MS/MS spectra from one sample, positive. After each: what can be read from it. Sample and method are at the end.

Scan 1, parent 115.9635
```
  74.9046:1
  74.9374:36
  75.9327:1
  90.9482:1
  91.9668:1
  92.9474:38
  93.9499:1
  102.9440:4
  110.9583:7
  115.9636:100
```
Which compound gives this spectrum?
Reads as inorganic or metal-containing ion. Eluted at 11.1 min.

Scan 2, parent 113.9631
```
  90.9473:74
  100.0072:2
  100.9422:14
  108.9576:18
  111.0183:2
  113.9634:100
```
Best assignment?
Reads as inorganic or metal-containing ion. Eluted at 11.1 min.

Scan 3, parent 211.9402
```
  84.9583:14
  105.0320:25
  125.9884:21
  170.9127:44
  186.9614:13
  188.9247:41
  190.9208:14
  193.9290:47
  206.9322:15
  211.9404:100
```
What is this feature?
Reads as inorganic or metal-containing ion. Eluted at 11.1 min.

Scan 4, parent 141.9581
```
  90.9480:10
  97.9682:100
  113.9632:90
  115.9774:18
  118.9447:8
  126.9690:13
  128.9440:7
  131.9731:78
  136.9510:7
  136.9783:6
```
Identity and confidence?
Reads as inorganic or metal-containing ion. Eluted at 11.2 min.

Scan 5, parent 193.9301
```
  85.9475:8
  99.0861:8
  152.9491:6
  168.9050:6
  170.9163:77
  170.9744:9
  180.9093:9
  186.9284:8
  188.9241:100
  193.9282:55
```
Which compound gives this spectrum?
Reads as inorganic or metal-containing ion. Eluted at 11.2 min.

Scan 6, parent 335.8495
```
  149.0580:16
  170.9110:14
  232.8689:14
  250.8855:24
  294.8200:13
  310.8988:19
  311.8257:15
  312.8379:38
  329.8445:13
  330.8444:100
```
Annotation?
Reads as inorganic or metal-containing ion. Eluted at 11.3 min.

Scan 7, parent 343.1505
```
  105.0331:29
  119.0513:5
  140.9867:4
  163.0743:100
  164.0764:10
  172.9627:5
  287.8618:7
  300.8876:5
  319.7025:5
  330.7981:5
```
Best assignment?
Ranked ion formulas (unconfirmed): C13H28O8P+, score 0.10. Eluted at 11.3 min.

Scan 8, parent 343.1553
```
  105.0337:66 = C7H5O+
  163.0744:100 = C10H11O2+
  164.0803:19
  274.8903:7
  279.3444:9
  298.3396:6
  298.9109:7
  299.3707:9
  306.8833:7
  331.9138:6
```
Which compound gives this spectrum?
Tentatively Di(propylene glycol) dibenzoate, CC(COCC(C)OC(=O)c1ccccc1)OC(=O)c1ccccc1 or a related isomer (C20H22O5, [M+H]+). This scan alone may not settle the call. Eluted at 11.3 min.
Possible structures for C20H22O5 [M+H]+ (probability): Di(propylene glycol) dibenzoate, CC(COCC(C)OC(=O)c1ccccc1)OC(=O)c1ccccc1 (0.47); 2-(2-benzoyloxypropoxy)propyl benzoate, CC(COC(=O)c1ccccc1)OCC(C)OC(=O)c1ccccc1 (0.07); 3-(3-benzoyloxypropoxy)propyl benzoate, O=C(OCCCOCCCOC(=O)c1ccccc1)c1ccccc1 (0.05); none of these (0.41)

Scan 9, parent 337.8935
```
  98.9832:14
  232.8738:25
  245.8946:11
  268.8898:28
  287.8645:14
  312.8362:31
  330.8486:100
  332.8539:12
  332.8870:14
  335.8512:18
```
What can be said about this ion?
Reads as inorganic or metal-containing ion. Eluted at 11.3 min.

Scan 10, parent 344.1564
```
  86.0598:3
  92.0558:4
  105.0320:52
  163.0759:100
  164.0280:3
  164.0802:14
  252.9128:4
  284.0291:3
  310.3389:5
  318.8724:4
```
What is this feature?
Tentative composition C20H23O5+. The selected precursor is its M+1 isotope peak. Eluted at 11.5 min.

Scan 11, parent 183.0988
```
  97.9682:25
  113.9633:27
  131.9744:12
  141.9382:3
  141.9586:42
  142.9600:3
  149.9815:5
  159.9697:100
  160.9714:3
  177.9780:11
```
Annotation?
Reads as inorganic or metal-containing ion. Eluted at 11.6 min.

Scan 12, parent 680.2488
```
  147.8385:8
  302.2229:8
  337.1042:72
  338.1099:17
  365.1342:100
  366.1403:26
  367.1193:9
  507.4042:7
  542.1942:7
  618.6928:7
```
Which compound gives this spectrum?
Tentative composition C35H35N8O5S+. The selected precursor is its M+1 isotope peak. Eluted at 11.7 min.

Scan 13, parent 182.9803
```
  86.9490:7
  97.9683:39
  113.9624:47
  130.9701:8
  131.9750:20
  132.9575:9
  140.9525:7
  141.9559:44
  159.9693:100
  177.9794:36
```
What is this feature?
Reads as inorganic or metal-containing ion. Eluted at 11.8 min.

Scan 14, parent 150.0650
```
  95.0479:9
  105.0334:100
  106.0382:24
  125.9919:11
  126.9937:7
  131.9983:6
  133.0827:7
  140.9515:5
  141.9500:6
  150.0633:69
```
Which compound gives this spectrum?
Tentative composition C7H8N3O+. This scan alone may not settle the call. Eluted at 11.8 min.

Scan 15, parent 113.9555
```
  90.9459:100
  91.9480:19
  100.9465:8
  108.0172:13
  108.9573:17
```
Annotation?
Reads as inorganic or metal-containing ion. Eluted at 11.8 min.

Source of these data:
Species: Homo sapiens
Mass spectrometer: maXis
Study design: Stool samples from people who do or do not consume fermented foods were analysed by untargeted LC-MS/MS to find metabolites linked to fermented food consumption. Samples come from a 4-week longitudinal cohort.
Run details: material: feces
Data set: Danone fermentation study
Repository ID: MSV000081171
